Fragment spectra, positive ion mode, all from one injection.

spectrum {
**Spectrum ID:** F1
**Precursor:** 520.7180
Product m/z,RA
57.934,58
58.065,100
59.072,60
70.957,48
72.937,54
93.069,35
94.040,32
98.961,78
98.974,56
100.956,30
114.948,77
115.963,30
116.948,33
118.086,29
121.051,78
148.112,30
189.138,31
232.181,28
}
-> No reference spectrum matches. Formula: undetermined. Low-mass fragments fit 118.086 C5H12NO2+, 94.040 C4H4N3+, 93.069 C7H9+, 58.065 C3H8N+. RT = 1337 s

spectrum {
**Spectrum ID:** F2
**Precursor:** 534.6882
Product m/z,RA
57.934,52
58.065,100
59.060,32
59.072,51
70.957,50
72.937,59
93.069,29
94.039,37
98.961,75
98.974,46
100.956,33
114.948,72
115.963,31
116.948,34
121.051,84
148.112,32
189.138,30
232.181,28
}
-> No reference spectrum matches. Formula: undetermined. Low-mass fragments fit 148.112 C10H14N+, 59.060 C2H7N2+. RT = 1338 s

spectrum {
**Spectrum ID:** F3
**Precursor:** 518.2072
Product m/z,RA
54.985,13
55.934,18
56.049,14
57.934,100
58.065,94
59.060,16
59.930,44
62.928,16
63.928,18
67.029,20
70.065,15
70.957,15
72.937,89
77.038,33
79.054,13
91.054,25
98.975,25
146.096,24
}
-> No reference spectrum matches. Formula: undetermined. Low-mass fragments fit 91.054 C7H7+, 77.038 C6H5+, 70.065 C4H8N+, 58.065 C3H8N+. Possible markers: 91.054 (benzyl or tropylium), 70.065 (proline immonium). RT = 1338 s

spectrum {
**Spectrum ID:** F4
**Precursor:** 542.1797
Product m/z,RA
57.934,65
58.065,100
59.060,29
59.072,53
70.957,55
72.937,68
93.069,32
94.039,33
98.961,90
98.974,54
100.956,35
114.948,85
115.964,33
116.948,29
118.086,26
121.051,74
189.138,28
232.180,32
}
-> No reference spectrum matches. Formula: undetermined. Low-mass fragments fit 58.065 C3H8N+. RT = 1339 s

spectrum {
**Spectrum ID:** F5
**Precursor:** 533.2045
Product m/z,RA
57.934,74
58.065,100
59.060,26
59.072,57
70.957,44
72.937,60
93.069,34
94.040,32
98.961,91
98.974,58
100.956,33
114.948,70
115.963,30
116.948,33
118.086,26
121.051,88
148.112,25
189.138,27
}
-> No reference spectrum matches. Formula: undetermined. Low-mass fragments fit 118.086 C5H12NO2+, 59.060 C2H7N2+, 58.065 C3H8N+. RT = 1340 s

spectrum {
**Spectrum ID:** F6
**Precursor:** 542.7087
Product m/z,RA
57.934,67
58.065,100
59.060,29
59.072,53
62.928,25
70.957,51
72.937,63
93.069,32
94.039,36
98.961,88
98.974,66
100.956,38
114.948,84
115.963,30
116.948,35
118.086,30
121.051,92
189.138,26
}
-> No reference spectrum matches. Formula: undetermined. Low-mass fragments fit 59.060 C2H7N2+. RT = 1341 s

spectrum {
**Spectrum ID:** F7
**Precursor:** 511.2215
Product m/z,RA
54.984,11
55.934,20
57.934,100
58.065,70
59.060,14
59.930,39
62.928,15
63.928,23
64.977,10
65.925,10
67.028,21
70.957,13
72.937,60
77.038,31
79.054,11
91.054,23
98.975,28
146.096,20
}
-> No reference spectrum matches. Formula: undetermined. Low-mass fragments fit 91.054 C7H7+, 59.060 C2H7N2+. Possible markers: 91.054 (benzyl or tropylium). RT = 1341 s

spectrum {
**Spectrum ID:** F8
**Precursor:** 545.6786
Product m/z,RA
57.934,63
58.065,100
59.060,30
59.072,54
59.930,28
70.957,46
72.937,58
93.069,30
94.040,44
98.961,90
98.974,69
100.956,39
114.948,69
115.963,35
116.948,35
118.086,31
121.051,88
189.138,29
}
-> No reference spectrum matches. Formula: undetermined. Low-mass fragments fit 93.069 C7H9+, 59.060 C2H7N2+. RT = 1341 s

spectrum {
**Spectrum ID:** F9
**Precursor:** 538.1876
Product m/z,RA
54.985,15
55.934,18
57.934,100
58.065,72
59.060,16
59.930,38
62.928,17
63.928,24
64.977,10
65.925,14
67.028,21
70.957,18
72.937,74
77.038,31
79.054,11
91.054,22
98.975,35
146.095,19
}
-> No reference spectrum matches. Formula: undetermined. Low-mass fragments fit 91.054 C7H7+, 59.060 C2H7N2+. Possible markers: 91.054 (benzyl or tropylium). RT = 1342 s

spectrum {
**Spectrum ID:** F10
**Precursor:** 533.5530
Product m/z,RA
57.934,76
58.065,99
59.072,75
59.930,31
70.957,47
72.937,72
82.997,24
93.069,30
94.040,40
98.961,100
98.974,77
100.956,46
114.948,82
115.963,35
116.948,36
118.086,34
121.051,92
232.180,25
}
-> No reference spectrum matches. Formula: undetermined. Low-mass fragments fit 118.086 C5H12NO2+, 94.040 C4H4N3+, 58.065 C3H8N+. RT = 1342 s

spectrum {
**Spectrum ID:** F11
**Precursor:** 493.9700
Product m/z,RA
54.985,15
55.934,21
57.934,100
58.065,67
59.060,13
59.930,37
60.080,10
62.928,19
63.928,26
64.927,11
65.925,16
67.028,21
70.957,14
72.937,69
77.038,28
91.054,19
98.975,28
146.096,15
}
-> Reads as inorganic or metal-containing ion. A better scan would help confirm this. RT = 1342 s

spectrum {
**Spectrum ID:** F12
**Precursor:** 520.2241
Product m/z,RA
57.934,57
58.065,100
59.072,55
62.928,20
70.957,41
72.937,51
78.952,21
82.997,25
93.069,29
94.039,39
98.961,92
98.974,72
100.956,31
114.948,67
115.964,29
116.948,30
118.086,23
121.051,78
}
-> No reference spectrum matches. Formula: undetermined. Low-mass fragments fit 58.065 C3H8N+. RT = 1343 s

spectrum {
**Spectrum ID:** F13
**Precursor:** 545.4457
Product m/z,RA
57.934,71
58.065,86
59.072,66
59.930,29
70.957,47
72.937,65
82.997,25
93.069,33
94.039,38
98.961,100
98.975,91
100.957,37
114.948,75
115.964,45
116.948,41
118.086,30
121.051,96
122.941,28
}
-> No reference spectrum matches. Formula: undetermined. Low-mass fragments fit 118.086 C5H12NO2+, 58.065 C3H8N+. RT = 1344 s

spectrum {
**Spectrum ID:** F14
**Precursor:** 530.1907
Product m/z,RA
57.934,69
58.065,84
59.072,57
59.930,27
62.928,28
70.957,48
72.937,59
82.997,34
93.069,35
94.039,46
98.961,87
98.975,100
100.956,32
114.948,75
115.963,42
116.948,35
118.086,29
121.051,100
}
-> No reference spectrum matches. Formula: undetermined. Low-mass fragments fit 118.086 C5H12NO2+, 58.065 C3H8N+. RT = 1344 s

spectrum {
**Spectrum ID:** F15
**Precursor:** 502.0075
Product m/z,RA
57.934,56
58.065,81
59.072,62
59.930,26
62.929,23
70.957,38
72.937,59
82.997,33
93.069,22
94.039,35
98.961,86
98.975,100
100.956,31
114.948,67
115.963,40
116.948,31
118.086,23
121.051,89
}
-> Reads as inorganic or metal-containing ion. RT = 1345 s

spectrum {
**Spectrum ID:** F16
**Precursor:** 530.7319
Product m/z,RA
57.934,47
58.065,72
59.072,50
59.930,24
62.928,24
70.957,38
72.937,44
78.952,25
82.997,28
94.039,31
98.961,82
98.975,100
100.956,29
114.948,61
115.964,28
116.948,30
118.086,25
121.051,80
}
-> Reads as inorganic or metal-containing ion. RT = 1346 s

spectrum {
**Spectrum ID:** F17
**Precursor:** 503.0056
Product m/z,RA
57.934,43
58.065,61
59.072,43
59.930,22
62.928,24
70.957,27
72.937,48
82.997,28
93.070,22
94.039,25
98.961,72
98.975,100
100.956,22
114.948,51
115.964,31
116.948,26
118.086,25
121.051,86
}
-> Reads as inorganic or metal-containing ion. RT = 1347 s

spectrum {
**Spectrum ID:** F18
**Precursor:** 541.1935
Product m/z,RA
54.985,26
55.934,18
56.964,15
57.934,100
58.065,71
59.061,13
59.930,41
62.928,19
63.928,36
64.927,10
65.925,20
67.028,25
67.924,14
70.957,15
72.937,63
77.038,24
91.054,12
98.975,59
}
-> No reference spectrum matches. Formula: undetermined. Low-mass fragments fit 91.054 C7H7+, 77.038 C6H5+, 59.061 C2H7N2+. RT = 1347 s

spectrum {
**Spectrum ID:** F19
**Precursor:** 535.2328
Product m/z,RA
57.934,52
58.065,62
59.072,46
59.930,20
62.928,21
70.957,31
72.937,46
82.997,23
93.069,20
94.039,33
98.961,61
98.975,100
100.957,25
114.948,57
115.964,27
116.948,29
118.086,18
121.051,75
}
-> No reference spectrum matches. Formula: undetermined. Low-mass fragments fit 118.086 C5H12NO2+, 58.065 C3H8N+. RT = 1347 s

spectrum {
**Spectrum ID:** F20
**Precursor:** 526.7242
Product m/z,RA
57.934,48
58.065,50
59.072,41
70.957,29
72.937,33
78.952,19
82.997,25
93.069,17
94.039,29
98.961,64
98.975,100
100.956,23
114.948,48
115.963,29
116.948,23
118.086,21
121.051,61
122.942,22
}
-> Reads as inorganic or metal-containing ion. RT = 1348 s

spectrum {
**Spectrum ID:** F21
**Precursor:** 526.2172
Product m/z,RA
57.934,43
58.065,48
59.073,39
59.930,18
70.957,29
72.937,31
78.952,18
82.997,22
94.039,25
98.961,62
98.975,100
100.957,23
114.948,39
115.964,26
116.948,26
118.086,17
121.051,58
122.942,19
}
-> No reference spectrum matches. Formula: undetermined. Low-mass fragments fit 118.086 C5H12NO2+, 58.065 C3H8N+. RT = 1349 s

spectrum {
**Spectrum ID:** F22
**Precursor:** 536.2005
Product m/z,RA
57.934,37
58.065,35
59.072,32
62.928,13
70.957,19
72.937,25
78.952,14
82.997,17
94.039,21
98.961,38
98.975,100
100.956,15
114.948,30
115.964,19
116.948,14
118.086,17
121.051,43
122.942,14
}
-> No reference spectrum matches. Formula: undetermined. Low-mass fragments fit 118.086 C5H12NO2+, 58.065 C3H8N+. RT = 1351 s

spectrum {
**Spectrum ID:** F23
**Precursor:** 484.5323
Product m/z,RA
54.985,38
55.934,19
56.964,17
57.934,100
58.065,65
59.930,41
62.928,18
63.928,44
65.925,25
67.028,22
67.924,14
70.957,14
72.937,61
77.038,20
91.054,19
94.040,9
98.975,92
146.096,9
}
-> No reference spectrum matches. Formula: undetermined. Low-mass fragments fit 91.054 C7H7+, 77.038 C6H5+, 58.065 C3H8N+. Possible markers: 91.054 (benzyl or tropylium). RT = 1351 s

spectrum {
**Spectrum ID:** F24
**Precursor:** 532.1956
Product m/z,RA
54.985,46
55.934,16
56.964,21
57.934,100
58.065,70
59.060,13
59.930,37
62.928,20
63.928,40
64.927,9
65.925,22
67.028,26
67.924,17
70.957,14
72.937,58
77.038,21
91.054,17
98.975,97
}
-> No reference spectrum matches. Formula: undetermined. Low-mass fragments fit 91.054 C7H7+, 59.060 C2H7N2+, 58.065 C3H8N+. Possible markers: 91.054 (benzyl or tropylium). RT = 1352 s

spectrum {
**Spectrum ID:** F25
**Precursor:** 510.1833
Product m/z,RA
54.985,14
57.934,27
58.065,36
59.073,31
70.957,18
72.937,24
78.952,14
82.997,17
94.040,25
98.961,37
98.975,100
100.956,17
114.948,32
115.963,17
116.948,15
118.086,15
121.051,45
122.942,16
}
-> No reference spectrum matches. Formula: undetermined. Low-mass fragments fit 118.086 C5H12NO2+, 94.040 C4H4N3+, 58.065 C3H8N+. RT = 1352 s

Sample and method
Study organism: Water
Sample: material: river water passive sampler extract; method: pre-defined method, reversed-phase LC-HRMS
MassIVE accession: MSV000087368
